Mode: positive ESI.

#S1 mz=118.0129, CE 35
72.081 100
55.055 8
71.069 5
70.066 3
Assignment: No formula scored well. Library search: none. The spectrum may be mixed. RT = 429 s

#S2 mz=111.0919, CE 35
111.092 100 C6H11N2+ precursor
70.066 13 C4H8N+ (C2H3N lost)
83.061 13 C4H7N2+ (C2H4 lost)
95.061 5 C5H7N2+ (CH4 lost)
70.927 4
68.028 4
50.044 4
68.097 4
73.964 4
82.053 4
72.951 3
86.049 3
84.109 3
Assignment: Best ion formula, uncertain: C6H11N2+. Confidence 0.59. RT = 430 s.
Ranked candidates for C6H11N2 [M]+: 1-Ethyl-3-methylimidazolium, CCn1cc[n+](C)c1: 0.39 | none of these: 0.61

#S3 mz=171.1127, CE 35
171.113 100 C8H15N2O2+ precursor
125.107 63 C7H13N2+ (CH2O2 lost)
124.087 29
89.071 12 C3H9N2O+ (C5H6O lost)
109.076 8 C6H9N2+ (C2H6O2 lost)
72.045 6 C3H6NO+ (C5H9NO lost)
96.069 5
154.086 3 C8H12NO2+ (NH3 lost)
83.086 2
72.081 2
126.092 2
70.066 2
84.081 2
108.081 2
Assignment: Likely formula C8H14N2O2 ([M+H]+, ion C8H15N2O2+). Class: Carboxylic acids and derivatives. Confidence 0.80. RT = 431 s

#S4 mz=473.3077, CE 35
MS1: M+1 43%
129.102 100 C6H13N2O+
84.081 90 C5H10N+
183.149 36 C10H19N2O+
70.066 33 C4H8N+
72.081 26 C4H10N+
473.311 25 C21H41N6O6+ precursor
171.113 17 C8H15N2O2+
116.071 14 C5H10NO2+
327.239 13 C16H31N4O3+
210.160 13 C11H20N3O+
143.118 13 C7H15N2O+
228.171 11 C11H22N3O2+
200.176 11 C10H22N3O+
246.145 11 C10H20N3O4+
Assignment: Tentatively CC(NC(=O)C(NC(=O)C(NC(=O)C(N)CCCCN)C(C)C)C(C)C)C(=O)NCC(=O)O or a related isomer (C21H40N6O6, [M+H]+). Class: Carboxylic acids and derivatives. Confidence 0.59. RT = 431 s.
Ranked candidates for C21H40N6O6 [M+H]+: CC(NC(=O)C(NC(=O)C(NC(=O)C(N)CCCCN)C(C)C)C(C)C)C(=O)NCC(=O)O: 0.59 | none of these: 0.41

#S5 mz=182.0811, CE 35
136.076 100 C8H10NO+ tyrosine immonium
109.076 100
87.045 78 C4H7O2+ (C5H5NO lost)
136.087 73
95.061 70
165.055 38 C9H9O3+ (NH3 lost)
123.044 31 C7H7O2+ (C2H5NO lost)
119.049 20 C8H7O+ (CH5NO2 lost)
147.044 15 C9H7O2+ (H2O + NH3 lost)
138.103 12
88.048 7
110.072 6
91.055 5 C7H7+ benzyl/tropylium
137.079 5
Assignment: [M+H]+ of C9H11NO3, probably Tyrosine, NC(Cc1ccc(O)cc1)C(=O)O. Class: Carboxylic acids and derivatives. Confidence 0.70. The spectrum may be mixed. RT = 432 s.
Ranked candidates for C9H11NO3 [M+H]+: Tyrosine, NC(Cc1ccc(O)cc1)C(=O)O: 0.70 | none of these: 0.30

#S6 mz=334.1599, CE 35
157.061 100 C6H9N2O3+
86.097 65 C5H12N+
175.071 51 C6H11N2O4+
203.066 49 C7H11N2O5+
115.050 31 C4H7N2O2+
132.102 30 C6H14NO2+
173.129 27 C8H17N2O2+
60.045 24 C2H6NO+
70.066 21 C4H8N+
247.129 21 C10H19N2O5+ (C3H5NO2 lost)
201.123 20 C9H17N2O3+
131.081 20 C5H11N2O2+
72.081 17 C4H10N+
116.071 16 C5H10NO2+
Assignment: Tentatively Leu-Asp-Ser, CC(C)CC(N)C(=O)NC(CC(=O)O)C(=O)NC(CO)C(=O)O or a related isomer (C13H23N3O7, [M+H]+). Class: Polypeptides. Confidence 0.51. RT = 433 s

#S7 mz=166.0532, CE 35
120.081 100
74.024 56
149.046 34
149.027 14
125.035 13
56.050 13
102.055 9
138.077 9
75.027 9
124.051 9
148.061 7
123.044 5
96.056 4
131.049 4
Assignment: Composition C5H12NO3S+; not identified further. The spectrum may be mixed. RT = 434 s

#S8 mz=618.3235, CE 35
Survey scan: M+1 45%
414.234 100 C18H32N5O6+
244.165 68 C11H22N3O3+
70.066 37 C4H8N+
301.187 34
86.061 29 C4H8NO+
171.076 27 C7H11N2O3+
226.155 25 C11H20N3O2+
177.102 24 C10H13N2O+
120.081 22 C8H10N+
129.102 22 C6H13N2O+
147.113 20 C6H15N2O2+
618.324 19 C29H44N7O8+ precursor
84.081 14 C5H10N+
127.087 14 C6H11N2O+
Assignment: Likely NCCCCC(NC(=O)C1CCCN1C(=O)CNC(=O)C1CC(O)CN1C(=O)C(Cc1ccccc1)NC(=O)CN)C(=O)O or a close isomer (C29H43N7O8, [M+H]+). Class: Carboxylic acids and derivatives. Confidence 0.74. RT = 434 s.
Ranked candidates for C29H43N7O8 [M+H]+: NCCCCC(NC(=O)C1CCCN1C(=O)CNC(=O)C1CC(O)CN1C(=O)C(Cc1ccccc1)NC(=O)CN)C(=O)O: 0.74 | none of these: 0.26

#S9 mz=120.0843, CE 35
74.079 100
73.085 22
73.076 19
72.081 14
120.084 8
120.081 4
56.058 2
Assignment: Losses from the precursor: CH2O2 to 74.079, CH4S to 72.081. Fragments with one fitting formula: 72.081 C4H10N+. No formula scored well. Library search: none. RT = 434 s

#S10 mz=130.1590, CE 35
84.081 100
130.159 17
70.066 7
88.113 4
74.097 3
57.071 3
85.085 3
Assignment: Best ion formula, uncertain: C8H20N+. Some main peaks are unassigned, so the spectrum may be mixed. The spectrum may be mixed. RT = 435 s

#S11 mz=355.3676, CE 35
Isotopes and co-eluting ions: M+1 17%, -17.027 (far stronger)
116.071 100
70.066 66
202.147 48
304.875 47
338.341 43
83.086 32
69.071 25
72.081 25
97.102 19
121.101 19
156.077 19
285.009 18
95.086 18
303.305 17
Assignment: Best ion formula, uncertain: C22H47N2O+. Some main peaks are unassigned, so the spectrum may be mixed. RT = 435 s

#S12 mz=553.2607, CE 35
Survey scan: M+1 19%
127.087 100 C6H11N2O+
229.118 99 C10H17N2O4+
70.066 86 C4H8N+
155.081 50 C7H11N2O2+
171.076 17 C7H11N2O3+
325.150 16 C13H25O9+
268.129 15 C12H18N3O4+
422.203 14 C19H28N5O6+
250.118 13 C10H14N6O2+•
203.103 13 C8H15N2O4+
399.187 13 C17H27N4O7+
86.061 12 C4H8NO+
132.066 11 C5H10NO3+
136.076 11 C8H10NO+
Assignment: Tentatively NCC(=O)N1CCCC1C(=O)N1CC(O)CC1C(=O)NCC(=O)N1CCCC1C(=O)N1CC(O)CC1C(=O)O or a related isomer (C24H36N6O9, [M+H]+). Class: Carboxylic acids and derivatives. Confidence 0.53. RT = 435 s.
Ranked candidates for C24H36N6O9 [M+H]+: NCC(=O)N1CCCC1C(=O)N1CC(O)CC1C(=O)NCC(=O)N1CCCC1C(=O)N1CC(O)CC1C(=O)O: 0.53 | none of these: 0.47

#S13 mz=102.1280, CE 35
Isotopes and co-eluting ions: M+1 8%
102.128 100 C6H16N+ precursor
74.097 15 C4H12N+ (C2H4 lost)
58.066 4 C3H8N+ (C3H8 lost)
72.081 2 C4H10N+ (C2H6 lost)
Assignment: [M+H]+ of C6H15N; best candidate, uncertain: Triethylamine, CCN(CC)CC. Class: Organonitrogen compounds. Confidence 0.55. RT = 436 s.
Ranked candidates for C6H15N [M+H]+: Triethylamine, CCN(CC)CC: 0.55 | none of these: 0.45

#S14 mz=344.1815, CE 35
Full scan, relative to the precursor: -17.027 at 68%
70.066 100 C4H8N+
199.108 37 C9H15N2O3+
127.087 32 C6H11N2O+
227.103 26 C10H15N2O4+
229.118 19 C10H17N2O4+
155.082 17 C7H11N2O2+
129.102 15 C6H13N2O+
116.071 13 C5H10NO2+
183.113 12 C9H15N2O2+
326.123 10
280.117 9
344.181 8 C15H26N3O6+ precursor
128.090 7
308.112 7
Assignment: Likely formula C15H25N3O6 ([M+H]+, ion C15H26N3O6+). A better scan would help confirm this. Confidence 0.87. RT = 436 s

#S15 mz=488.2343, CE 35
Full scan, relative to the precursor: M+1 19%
318.129 100 C12H20N3O7+
86.061 78 C4H8NO+
171.076 47 C7H11N2O3+
143.082 32 C6H11N2O2+
205.082 20 C7H13N2O5+
143.118 15 C7H15N2O+
86.097 14 C5H12N+
70.066 10 C4H8N+
319.132 9
148.060 7 C5H10NO4+
129.102 5 C6H13N2O+
187.071 5 C7H11N2O4+
116.071 5 C5H10NO2+
84.081 4 C5H10N+
Assignment: Tentatively CC(C)CC(NC(=O)CN)C(=O)N1CC(O)CC1C(=O)NCC(=O)NC(CCC(=O)O)C(=O)O or a related isomer (C20H33N5O9, [M+H]+). Confidence 0.52. RT = 437 s.
Ranked candidates for C20H33N5O9 [M+H]+: CC(C)CC(NC(=O)CN)C(=O)N1CC(O)CC1C(=O)NCC(=O)NC(CCC(=O)O)C(=O)O: 0.41 | CCC(C)C(NC(=O)CN)C(=O)N1CC(O)CC1C(=O)NCC(=O)NC(CCC(=O)O)C(=O)O (in silico): 0.04 | none of these: 0.55

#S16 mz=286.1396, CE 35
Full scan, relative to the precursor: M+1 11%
127.087 100 C6H11N2O+
70.066 51 C4H8N+
155.081 40 C7H11N2O2+
229.118 5 C10H17N2O4+ (C2H3NO lost)
154.072 5 C4H12NO5+
132.066 4 C5H10NO3+
286.138 3 C12H20N3O5+ precursor
128.090 2
Assignment: Tentatively Glycyl-prolyl-hydroxyproline, NCC(=O)N1CCCC1C(=O)N1CC(O)CC1C(=O)O or a related isomer (C12H19N3O5, [M+H]+). Confidence 0.70. RT = 437 s.
Ranked candidates for C12H19N3O5 [M+H]+: Glycyl-prolyl-hydroxyproline, NCC(=O)N1CCCC1C(=O)N1CC(O)CC1C(=O)O: 0.70 | Gly-Pro-Hyp, NCC(=O)N1CCCC1C(=O)N1CCC(O)C1C(=O)O: 0.03 | none of these: 0.27

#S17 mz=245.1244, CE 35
245.125 100 C9H17N4O4+ precursor
70.066 99 C4H8N+
186.076 31 C8H12NO4+ (CH5N3 lost)
116.071 30 C5H10NO2+
112.087 28 C5H10N3+
175.119 22 C6H15N4O2+ (C3H2O2 lost)
142.086 19 C7H12NO2+
209.055 18
186.112 18
158.093 17 C6H12N3O2+ (C3H5NO2 lost)
130.086 13 C6H12NO2+
115.087 12 C5H11N2O+
140.070 12 C7H10NO2+
84.081 11 C5H10N+
Assignment: Likely formula C9H16N4O4 ([M+H]+, ion C9H17N4O4+). Class: Carboxylic acids and derivatives. Confidence 0.88. The spectrum may be mixed. RT = 438 s.
Ranked candidates for C9H16N4O4 [M+H]+: CC(=O)C(=O)OC(=O)C(N)CCCN=C(N)N: 0.13 | CC(=O)C(=O)NC(CCCNC(=N)N)C(=O)O (in silico): 0.06 | none of these: 0.81

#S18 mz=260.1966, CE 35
147.113 100 C6H15N2O2+
84.081 85 C5H10N+
130.086 68 C6H12NO2+
86.097 67 C5H12N+
129.102 58 C6H13N2O+
132.066 54 C5H10NO3+
189.087 39
86.061 33 C4H8NO+
260.197 33 C12H26N3O3+ precursor
70.066 16 C4H8N+
101.071 14 C4H9N2O+
129.066 10 C5H9N2O2+
104.107 10 C5H14NO+
243.170 6 C12H23N2O3+ (NH3 lost)
Assignment: Likely formula C12H25N3O3 ([M+H]+, ion C12H26N3O3+). Class: Carboxylic acids and derivatives. Confidence 0.95. RT = 438 s.
Ranked candidates for C12H25N3O3 [M+H]+: isoleucyl-lysine, CCC(C)C(N)C(=O)NC(CCCCN)C(=O)O: 0.20 | leucyllysine, CC(C)CC(N)C(=O)NC(CCCCN)C(=O)O: 0.12 | none of these: 0.68

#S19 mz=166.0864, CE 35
120.081 100 C8H10N+ phenylalanine immonium
74.024 99 C2H4NO2+ (C7H8 lost)
123.044 33 C7H7O2+ (C2H5N lost)
102.055 29 C4H8NO2+ (C5H4 lost)
75.027 24
149.027 24
56.050 21 C3H6N+
149.046 20
119.049 10 C8H7O+ (CH5NO lost)
125.035 9
95.050 7 C6H7O+ (C3H5NO lost)
147.044 5
148.039 5
121.084 5
Assignment: [M+H]+ of C9H11NO2, probably Phenylalanine, NC(Cc1ccccc1)C(=O)O. Confidence 0.70. The spectrum may be mixed. RT = 440 s.
Ranked candidates for C9H11NO2 [M+H]+: Phenylalanine, NC(Cc1ccccc1)C(=O)O: 0.70 | none of these: 0.30

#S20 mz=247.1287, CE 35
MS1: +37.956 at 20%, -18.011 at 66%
72.081 100 C4H10N+
86.097 60 C5H12N+
183.113 53 C9H15N2O2+ (CH2O2 + H2O lost)
118.086 35 C5H12NO2+
84.045 29 C4H6NO+
148.061 26 C5H10NO4+ (C5H9NO lost)
84.081 25 C5H10N+
98.985 25
229.118 24 C10H17N2O4+ (H2O lost)
229.155 22
70.066 22 C4H8N+
116.071 18 C5H10NO2+
184.043 16
147.113 15 C6H15N2O2+
Assignment: Likely formula C10H18N2O5 ([M+H]+, ion C10H19N2O5+). Class: Carboxylic acids and derivatives. Confidence 0.91. RT = 441 s.
Ranked candidates for C10H18N2O5 [M+H]+: Ile-Asp, CCC(C)C(N)C(=O)NC(CC(=O)O)C(=O)O: 0.13 | Leu-Asp, CC(C)CC(N)C(=O)NC(CC(=O)O)C(=O)O: 0.11 | Asp-Ile, CCC(C)C(NC(=O)C(N)CC(=O)O)C(=O)O: 0.07 | none of these: 0.69

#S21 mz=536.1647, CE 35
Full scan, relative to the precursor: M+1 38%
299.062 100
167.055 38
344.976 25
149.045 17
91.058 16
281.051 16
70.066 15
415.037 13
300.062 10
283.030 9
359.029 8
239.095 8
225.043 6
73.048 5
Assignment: Fragments with one fitting formula: 149.045 C5H9O5+, 70.066 C4H8N+. Often a marker: 70.066 (proline immonium); isomers are possible. No formula scored well. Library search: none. RT = 441 s

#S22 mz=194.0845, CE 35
194.085 100 C7H16NO3S+ precursor
72.081 56 C4H10N+
123.011 29 C3H7O3S+ (C4H9N lost)
70.066 18 C4H8N+
148.039 11
135.044 9
163.039 4
148.076 4
71.074 4
98.024 2
59.050 2
134.081 2
141.022 2
147.080 2
Assignment: Best ion formula, uncertain: C7H16NO3S+. Confidence 0.77. RT = 442 s

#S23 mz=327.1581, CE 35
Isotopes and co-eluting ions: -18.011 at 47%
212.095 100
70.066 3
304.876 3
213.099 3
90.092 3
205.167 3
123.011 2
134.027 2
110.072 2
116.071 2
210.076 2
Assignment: Formula candidates: C15H24ClN4O2+ (score 0.08, explains 53%). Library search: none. RT = 443 s

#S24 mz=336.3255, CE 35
319.300 100 C22H39O+ (NH3 lost)
81.071 100 C6H9+
95.086 88 C7H11+
70.066 86 C4H8N+
69.071 70 C5H9+
109.101 61 C8H13+
123.117 59 C9H15+
116.071 58
83.086 57 C6H11+
67.055 52 C5H7+
97.102 46 C7H13+
121.101 39 C9H13+
301.289 35 C22H37+ (H2O + NH3 lost)
273.090 35
Assignment: Tentatively the lipid FA 22:2 amide (C22H41NO, [M+H]+). Confidence 0.63. RT = 443 s

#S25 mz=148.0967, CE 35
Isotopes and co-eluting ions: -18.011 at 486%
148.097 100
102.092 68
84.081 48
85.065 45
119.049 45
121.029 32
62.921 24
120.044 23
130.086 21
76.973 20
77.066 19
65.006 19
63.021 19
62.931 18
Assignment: Composition C6H14NO3+; not identified further. RT = 443 s

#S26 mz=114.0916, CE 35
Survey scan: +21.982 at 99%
114.092 100 C6H12NO+ precursor
68.050 59 C4H6N+ (C2H6O lost)
96.081 9 C6H10N+ (H2O lost)
79.055 8 C6H7+ (H2O + NH3 lost)
86.061 4 C4H8NO+ (C2H4 lost)
70.066 4 C4H8N+ (C2H4O lost)
68.014 3
67.910 3
69.071 3 C5H9+ (CH3NO lost)
62.981 3
76.874 3
109.929 3
60.004 3
Assignment: Composition C6H12NO+; not identified further. Confidence 1.00. RT = 443 s.
Ranked candidates: Aminocaproic acid, NCCCCCC(=O)O as [M+H-H2O]+: 0.28 | Caprolactam, OC1=NCCCCC1 as [M+H]+: 0.17 | Leucine, CC(C)CC(N)C(=O)O as [M+H-H2O]+: 0.03 | none of these: 0.52

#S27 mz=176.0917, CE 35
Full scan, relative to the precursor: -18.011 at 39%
112.076 100 C6H10NO+ (CH2O2 + H2O lost)
130.087 36 C6H12NO2+ (CH2O2 lost)
87.045 34 C4H7O2+ (C3H7NO2 lost)
176.092 28 C7H14NO4+ precursor
118.086 12 C5H12NO2+ (C2H2O2 lost)
70.066 11 C4H8N+
120.081 11
116.071 8 C5H10NO2+ (C2H4O2 lost)
158.081 8 C7H12NO3+ (H2O lost)
62.937 6
60.993 6
50.020 6
88.022 6
134.979 5
Assignment: Tentatively 4-(1-carboxyethylamino)butanoic acid, CC(NCCCC(=O)O)C(=O)O or a related isomer (C7H13NO4, [M+H]+). Confidence 0.51. RT = 443 s.
Ranked candidates for C7H13NO4 [M+H]+: 4-(1-carboxyethylamino)butanoic acid, CC(NCCCC(=O)O)C(=O)O: 0.47 | Spermidic acid, O=C(O)CCCNCCC(=O)O: 0.07 | CC(CC(=O)O)NC(C)C(=O)O: 0.03 | none of these: 0.43

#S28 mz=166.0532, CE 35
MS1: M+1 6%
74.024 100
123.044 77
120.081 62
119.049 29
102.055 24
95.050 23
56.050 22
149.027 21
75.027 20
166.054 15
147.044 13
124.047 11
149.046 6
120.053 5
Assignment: [M+H]+ of C5H11NO3S, probably Methionine sulfoxide, C[S+]([O-])CCC(N)C(=O)O. RT = 444 s

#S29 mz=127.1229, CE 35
84.081 100 C5H10N+ (C2H5N lost)
58.066 7 C3H8N+ (C4H7N lost)
82.066 4
Assignment: Likely formula C7H14N2 ([M+H]+, ion C7H15N2+). Confidence 0.89. RT = 445 s

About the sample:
Organism or sample type: Bacteroides fragilis
Acquired on: Thermo Q-Exactive HF
Preparation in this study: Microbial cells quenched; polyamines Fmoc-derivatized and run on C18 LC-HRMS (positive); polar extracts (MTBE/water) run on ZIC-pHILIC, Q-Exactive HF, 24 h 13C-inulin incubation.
Material: microbial cells
Method: HILIC-HRMS
Strain: ATCC 25285
Time: 24 h
Treatment: 13C-labelled inulin tracer
Project: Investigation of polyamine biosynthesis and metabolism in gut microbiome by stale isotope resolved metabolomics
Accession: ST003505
